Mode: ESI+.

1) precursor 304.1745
67.0549 ... 5% <C5H7+>
69.0341 ... 10% <C4H5O+ (piece *C(=O)C(=C)C)>
81.0704 ... 5% <C6H9+>
91.0547 ... 20% <C7H7+>
93.0702 ... 6% <C7H9+>
113.0599 ... 100% <C6H9O2+ (piece *CCOC(=O)C(=C)C)>
Annotation: [M+NH4]+ of C14H22O6, probably C=C(C)C(=O)OCCOCCOCCOC(=O)C(=C)C. Likely class: Carboxylic acids and derivatives. tR 4.0 min.
Structure candidates for C14H22O6 [M+NH4]+, most likely first: C=C(C)C(=O)OCCOCCOCCOC(=O)C(=C)C, p=73%; none of these, p=27%

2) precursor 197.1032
55.0550 ... 17% <C4H7+>
67.0548 ... 17% <C5H7+>
69.0704 ... 17% <C5H9+>
79.0547 ... 15% <C6H7+>
81.0704 ... 24% <C6H9+>
83.0858 ... 14% <C6H11+>
91.0546 ... 100%
93.0701 ... 15%
95.0859 ... 25%
113.0824 ... 52% <C4H9N4+>
137.0821 ... 36% <C6H9N4+>
155.0928 ... 32% <C6H11N4O+>
179.0928 ... 39% <C8H11N4O+>
197.1028 ... 23% <C8H13N4O2+ (precursor)>
Annotation: Likely formula C8H12N4O2 ([M+H]+, ion C8H13N4O2+). This scan alone may not settle the call. tR 4.0 min.
Structure candidates for C8H12N4O2 [M+H]+, most likely first: 1-[4-amino-5-(2-oxopropyl)-1,2,4-triazol-3-yl]propan-2-one, CC(=O)Cc1nnc(CC(C)=O)n1N, p=9%; CC(=O)Nc1c(N)n2n(c1=O)CCC2 (in silico), p=3%; none of these, p=88%

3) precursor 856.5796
67.0548 ... 12% <C5H7+>
71.0736 ... 12%
79.0548 ... 8% <C6H7+>
81.0705 ... 12% <C6H9+>
86.0969 ... 79% <C5H12N+>
91.0546 ... 11% <C7H7+>
95.0860 ... 11% <C7H11+>
124.9999 ... 24%
146.9817 ... 34% <C2H5NaO4P+>
184.0733 ... 100%
673.5153 ... 23%
674.5168 ... 9%
797.5067 ... 15%
856.5804 ... 10% <C48H84NNaO8P+ (precursor)>
Annotation: Tentative composition C48H84NNaO8P+. Likely class: Glycerophospholipids. This scan alone may not settle the call. tR 4.0 min.

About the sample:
Species: Mus musculus
Instrument: Q Exactive
Material: heart slices
Extract: dichloromethane-methanol (3:1)
Method: C8 column, positive mode, Q Exactive
Title: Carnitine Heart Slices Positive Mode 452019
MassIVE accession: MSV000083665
